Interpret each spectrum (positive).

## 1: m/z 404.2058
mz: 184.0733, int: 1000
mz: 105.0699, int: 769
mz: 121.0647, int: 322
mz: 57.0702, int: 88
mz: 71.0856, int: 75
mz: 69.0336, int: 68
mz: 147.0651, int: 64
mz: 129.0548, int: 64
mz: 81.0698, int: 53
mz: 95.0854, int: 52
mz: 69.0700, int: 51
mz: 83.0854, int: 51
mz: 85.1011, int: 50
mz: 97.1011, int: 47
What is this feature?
Candidate ion formulas, none certain: C22H30NO6+ 0.74. The first would be C22H26O6 as [M+NH4]+. Under C22H30NO6+: main product ions: 147.0651 C6H11O4+, 129.0548 C6H9O3+, 121.0647 C8H9O+, 105.0699 C8H9+, 97.1011 C7H13+, 95.0854 C7H11+, 85.1011 C6H13+, 83.0854 C6H11+, 81.0698 C6H9+, 71.0856 C5H11+, 69.0700 C5H9+, 69.0336 C4H5O+, 57.0702 C4H9+. Eluted at 13.8 min.

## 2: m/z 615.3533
mz: 184.0733, int: 1000
mz: 104.1069, int: 935 = C5H14NO+
mz: 520.3024, int: 504
mz: 579.3761, int: 275 = C28H56N2O8P+ loss of HCl
mz: 615.3536, int: 216 = C28H57ClN2O8P+ (precursor)
mz: 86.0963, int: 135 = C5H12N+
mz: 396.3102, int: 135 = C23H42NO4+
mz: 337.2729, int: 65 = C21H37O3+
mz: 478.2932, int: 60
mz: 561.3647, int: 44 = C28H54N2O7P+ loss of H3ClO
mz: 354.2994, int: 32
mz: 280.2632, int: 29
mz: 307.2635, int: 24
Identity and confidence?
Tentative composition C28H57ClN2O8P+. Another ion of the same compound would help confirm this. Eluted at 13.9 min.

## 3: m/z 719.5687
mz: 184.0732, int: 1000 = C5H15NO4P+
mz: 660.4955, int: 558 = C36H71NO7P+ loss of C3H9N
mz: 719.5689, int: 272 = C39H80N2O7P+ (precursor)
mz: 86.0963, int: 181 = C5H12N+
mz: 104.1069, int: 175 = C5H14NO+
mz: 536.5034, int: 172 = C34H66NO3+ loss of C5H14NO4P
mz: 280.2632, int: 151 = C18H34NO+
mz: 518.4930, int: 63 = C34H64NO2+
mz: 166.0263, int: 42 = C4H9NO4P+
mz: 701.5580, int: 39
mz: 262.2522, int: 29
mz: 310.2736, int: 27
mz: 256.2631, int: 26
mz: 225.0994, int: 24
Which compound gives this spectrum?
Tentatively the lipid SM 34:1;O3 (C39H79N2O7P, [M+H]+). Eluted at 13.9 min.

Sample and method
Species: Homo sapiens
Material: serum (reference material SRM 909c)
Method: LC-MS/MS positive, data-dependent MS2 setting IE0
Data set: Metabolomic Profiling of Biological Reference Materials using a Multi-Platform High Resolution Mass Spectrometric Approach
Keywords: Metabolomics, Biofluid
MassIVE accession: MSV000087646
